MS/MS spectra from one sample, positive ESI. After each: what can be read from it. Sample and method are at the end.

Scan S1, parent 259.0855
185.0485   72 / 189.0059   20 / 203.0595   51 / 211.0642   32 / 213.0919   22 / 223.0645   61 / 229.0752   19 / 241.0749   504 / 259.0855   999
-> Likely metal adduct ion. Estimated probability 0.90. Retention 3.7 min.

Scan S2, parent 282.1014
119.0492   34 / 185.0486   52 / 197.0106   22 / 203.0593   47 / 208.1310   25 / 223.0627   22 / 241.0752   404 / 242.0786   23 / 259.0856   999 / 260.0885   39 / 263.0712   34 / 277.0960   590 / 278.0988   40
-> Likely metal adduct ion. Estimated probability 0.75. Retention 3.7 min.

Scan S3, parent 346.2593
60.0449   999 "C2H6NO+" / 93.0699   44 "C7H9+" / 107.0862   45 "C8H11+" / 139.1109   40 / 155.1072   42 "C9H15O2+" / 160.1336   126 "C8H18NO2+" / 173.1171   109 "C9H17O3+" / 196.1333   50 / 211.1330   72 / 346.2586   154 "C18H36NO5+ precursor"
-> Best ion formula, uncertain: C18H36NO5+. This scan alone may not settle the call. Estimated probability 0.75. Retention 3.8 min.

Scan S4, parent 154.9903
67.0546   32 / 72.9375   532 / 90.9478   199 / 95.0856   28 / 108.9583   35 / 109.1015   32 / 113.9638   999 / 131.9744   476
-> Likely inorganic or metal-containing ion. Estimated probability 0.80. Retention 3.8 min.

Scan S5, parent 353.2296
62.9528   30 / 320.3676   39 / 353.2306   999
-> Best ion formula, uncertain: C18H34NaO5+. This scan alone may not settle the call. Retention 3.7 min.

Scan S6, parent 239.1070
81.0700   42 "C6H9+" / 107.0493   999 "C7H7O+" / 108.0527   33 / 145.0650   413 "C10H9O+ (C6H6O lost)" / 149.8349   30 / 181.0854   34 / 239.1068   165 "C16H15O2+ precursor"
-> Ion C16H15O2+, likely [M+H]+ of C16H14O2; structure open. Estimated probability 0.70. Retention 3.8 min.

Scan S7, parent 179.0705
56.9652   23 / 58.0656   36 / 91.0543   61 "C7H7+ (C3H4O3 lost)" / 95.0492   75 "C6H7O+ (C4H4O2 lost)" / 105.0696   44 "C8H9+ (C2H2O3 lost)" / 109.0649   27 / 119.0494   237 "C8H7O+ (C2H4O2 lost)" / 119.0859   41 / 121.1011   26 / 123.0807   24 / 133.1012   74 / 137.0595   55 "C8H9O2+ (C2H2O lost)" / 137.0960   75 / 147.0441   999 "C9H7O2+ (CH4O lost)" / 148.0475   35 / 149.9836   20 / 157.0180   32 / 161.0957   58 / 175.0282   29 / 179.0692   67 "C10H11O3+ precursor"
-> Tentatively Methyl 4-hydroxycinnamate, COC(=O)C=Cc1ccc(O)cc1 (C10H10O3, [M+H]+). Likely class: Cinnamic acids and derivatives. Estimated probability 0.65. Retention 3.8 min.
Chance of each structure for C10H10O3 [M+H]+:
  Methyl 4-hydroxycinnamate, COC(=O)C=Cc1ccc(O)cc1: 0.65
  methyl (2E)-3-(3-hydroxyphenyl)acrylate, COC(=O)C=Cc1cccc(O)c1: 0.04
  none of these: 0.31

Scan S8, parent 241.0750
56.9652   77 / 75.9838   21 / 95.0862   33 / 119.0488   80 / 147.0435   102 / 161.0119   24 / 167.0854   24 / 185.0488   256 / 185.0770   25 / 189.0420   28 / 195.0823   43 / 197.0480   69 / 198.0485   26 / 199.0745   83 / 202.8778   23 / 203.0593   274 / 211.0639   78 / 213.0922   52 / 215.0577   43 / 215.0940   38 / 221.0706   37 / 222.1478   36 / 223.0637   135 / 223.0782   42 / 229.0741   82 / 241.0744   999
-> Mass differences fit H2O to 223.0637, CH2O to 211.0639. Retention 3.7 min.

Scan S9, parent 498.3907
72.0810   91 "C4H10N+" / 86.0966   209 "C5H12N+" / 112.9689   52 / 114.0915   238 "C6H12NO+" / 140.1434   77 "C9H18N+" / 199.1808   119 "C11H23N2O+" / 230.2303   60 / 357.7750   59 / 383.9407   65 / 498.3908   999 "C27H52N3O5+ precursor"
-> Best ion formula, uncertain: C27H52N3O5+. This scan alone may not settle the call. Estimated probability 0.69. Retention 3.8 min.

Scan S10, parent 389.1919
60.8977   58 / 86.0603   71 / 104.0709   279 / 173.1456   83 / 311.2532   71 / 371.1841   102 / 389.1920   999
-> Small ions: 104.0709 C4H10NO2+, 86.0603 C4H8NO+. Retention 3.8 min.

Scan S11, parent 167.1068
56.9653   51 / 57.0341   23 / 67.0547   67 "C5H7+" / 69.0704   43 "C5H9+ (C5H6O2 lost)" / 79.0545   141 "C6H7+ (C4H8O2 lost)" / 81.0699   31 / 83.0495   61 "C5H7O+ (C5H8O lost)" / 84.9599   999 / 93.0700   200 "C7H9+ (C3H6O2 lost)" / 95.0856   35 / 102.9704   183 / 102.9895   34 / 105.0702   66 "C8H9+ (C2H6O2 lost)" / 107.0492   48 "C7H7O+ (C3H8O lost)" / 107.0857   416 "C8H11+ (C2H4O2 lost)" / 119.0860   30 / 120.9809   63 / 121.1013   413 "C9H13+ (CH2O2 lost)" / 122.0965   71 / 123.0441   35 / 123.0806   89 "C8H11O+ (C2H4O lost)" / 125.0965   29 / 131.0857   113 "C10H11+ (2 H2O lost)" / 139.1116   37 / 143.9969   58 / 149.0606   35 / 149.0965   177 "C10H13O+ (H2O lost)" / 167.1070   202 "C10H15O2+ precursor"
-> Ion formula C10H15O2+; adduct and structure open. Estimated probability 1.00. Retention 3.7 min.

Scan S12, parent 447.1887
123.0428   76 "C5H8NaO2+" / 133.0651   120 "C9H9O+" / 136.0617   86 / 145.0658   39 "C10H9O+" / 149.0599   62 "C9H9O2+" / 447.1888   999 "C24H28N2NaO5+ precursor"
-> Best ion formula, uncertain: C24H28N2NaO5+. This scan alone may not settle the call. Estimated probability 0.81. Retention 3.8 min.

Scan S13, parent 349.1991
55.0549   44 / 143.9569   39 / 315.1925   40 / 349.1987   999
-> Ion formula C18H30NaO5+; adduct and structure open. This ion alone may not settle the call. Retention 3.6 min.

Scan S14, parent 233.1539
53.9229   51 / 55.0548   56 "C4H7+" / 56.9653   92 / 69.0702   69 "C5H9+" / 79.0544   69 "C6H7+" / 81.0703   60 "C6H9+" / 91.0546   81 "C7H7+" / 93.0698   98 "C7H9+" / 95.0854   86 "C7H11+" / 105.0701   99 "C8H9+" / 107.0495   71 "C7H7O+" / 117.0704   93 "C9H9+" / 119.0855   150 "C9H11+" / 121.0646   112 "C8H9O+" / 131.0855   70 "C10H11+" / 133.0646   74 "C9H9O+" / 145.1013   106 "C11H13+ (C4H8O2 lost)" / 173.1326   150 "C13H17+ (C2H4O2 lost)" / 183.0843   71 / 187.1489   146 "C14H19+ (CH2O2 lost)" / 192.0908   131 / 201.0960   238 / 202.1024   100 / 210.9520   79 / 215.1428   94 "C15H19O+ (H2O lost)" / 233.1535   999 "C15H21O2+ precursor"
-> Ion formula C15H21O2+; adduct and structure open. Estimated probability 1.00. Retention 3.8 min.
Chance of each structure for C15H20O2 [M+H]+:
  C=C1C(=O)OC2CC3(C)CCCC(=C)C3CC12: 0.07
  Atractylenolide II, C=C1CCCC2(C)CC3OC(=O)C(C)=C3CC12: 0.05
  C=C1C(=O)OC2C3=CCCCC3CC(C)C12C: 0.03
  none of these: 0.85

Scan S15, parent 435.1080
79.0544   22 / 84.0809   58 / 107.0493   999 "C7H7O+" / 108.0525   43 / 153.0182   35 / 297.0388   21 / 311.0553   177 "C17H11O6+" / 323.0555   347 "C18H11O6+" / 324.0583   35 / 371.0903   22 / 399.0872   224 "C24H15O6+ (2 H2O lost)" / 402.0737   52 / 417.0973   746 "C24H17O7+ (H2O lost)" / 418.0999   100 / 435.1079   423 "C24H19O8+ precursor"
-> Ion C24H19O8+, likely [M+H]+ of C24H18O8; structure open. Estimated probability 0.78. Retention 3.7 min.

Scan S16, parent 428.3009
55.0548   78 "C4H7+" / 67.0545   46 "C5H7+" / 69.0703   91 "C5H9+" / 79.0543   53 "C6H7+" / 97.1015   111 "C7H13+" / 100.0760   146 "C5H10NO+" / 101.0599   415 "C5H9O2+" / 106.0318   56 / 115.9136   47 / 116.0706   64 "C5H10NO2+" / 118.0863   999 "C5H12NO2+" / 125.0963   63 "C8H13O+" / 242.1546   56 / 258.7593   51 / 270.1609   53 / 312.9574   56 / 316.3779   72 / 386.2292   58 / 410.2921   69 / 428.3020   359 "C23H42NO6+ precursor"
-> Best ion formula, uncertain: C23H42NO6+. This scan alone may not settle the call. Estimated probability 0.79. Retention 3.8 min.

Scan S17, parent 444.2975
60.0449   95 "C2H6NO+" / 89.0599   70 "C4H9O2+" / 95.0492   66 "C6H7O+" / 100.0759   67 "C5H10NO+" / 101.0600   68 "C5H9O2+" / 116.0711   61 "C5H10NO2+" / 118.0865   91 "C5H12NO2+" / 120.8583   57 / 130.0863   74 "C6H12NO2+" / 142.0864   327 "C7H12NO2+" / 157.9298   70 / 160.0970   999 "C7H14NO3+" / 258.1693   110 "C13H24NO4+" / 268.0003   61 / 304.8540   62 / 372.2391   169 "C19H34NO6+ (C4H8O lost)" / 444.2958   202 "C23H42NO7+ precursor"
-> Best ion formula, uncertain: C23H42NO7+. Estimated probability 0.82. Retention 3.8 min.

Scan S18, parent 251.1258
67.0547   36 "C5H7+" / 69.0703   31 "C5H9+" / 79.0545   47 "C6H7+" / 81.0337   99 "C5H5O+" / 81.0700   140 "C6H9+" / 91.0542   49 "C7H7+" / 93.0702   48 "C7H9+" / 95.0493   105 "C6H7O+" / 95.0857   93 "C7H11+" / 107.0858   39 "C8H11+" / 109.0648   127 "C7H9O+" / 109.1012   90 "C8H13+" / 119.0858   39 "C9H11+" / 121.0650   41 "C8H9O+" / 121.1012   54 "C9H13+" / 123.0805   66 "C8H11O+" / 123.1170   37 "C9H15+" / 131.0861   51 "C10H11+" / 133.1011   32 "C10H13+" / 135.0805   33 "C9H11O+" / 145.1016   60 "C11H13+" / 159.1170   57 "C12H15+ (H5NaO4 lost)" / 177.1281   40 "C12H17O+ (H3NaO3 lost)" / 187.1481   52 / 193.0838   66 "C9H14NaO3+ (C3H6O lost)" / 233.1182   36 / 233.1543   112 / 251.1257   999 "C12H20NaO4+ precursor"
-> Ion C12H20NaO4+, likely [M+Na]+ of C12H20O4; structure open. Estimated probability 0.75. Retention 3.7 min.

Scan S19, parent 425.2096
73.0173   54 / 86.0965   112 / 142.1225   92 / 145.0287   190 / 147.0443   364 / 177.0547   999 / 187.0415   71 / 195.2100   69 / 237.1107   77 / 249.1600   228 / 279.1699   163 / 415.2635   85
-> Small ions: 142.1225 C8H16NO+, 86.0965 C5H12N+. Retention 3.8 min.

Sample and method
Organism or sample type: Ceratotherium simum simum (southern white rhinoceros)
Mass spectrometer: Q Exactive
Preparation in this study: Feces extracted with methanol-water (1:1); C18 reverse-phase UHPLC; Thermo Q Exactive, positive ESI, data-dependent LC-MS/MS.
This injection: health: healthy; extract: methanol-water (1:1); setting: zoo; sex: female; material: feces; method: C18 reverse phase, positive ESI, Q Exactive; latitude and longitude as deposited: 32.88 N, 117.23 W
Study: SD Zoo - Rhino fecal samples 2019
Tags: Rhino, fecal
MassIVE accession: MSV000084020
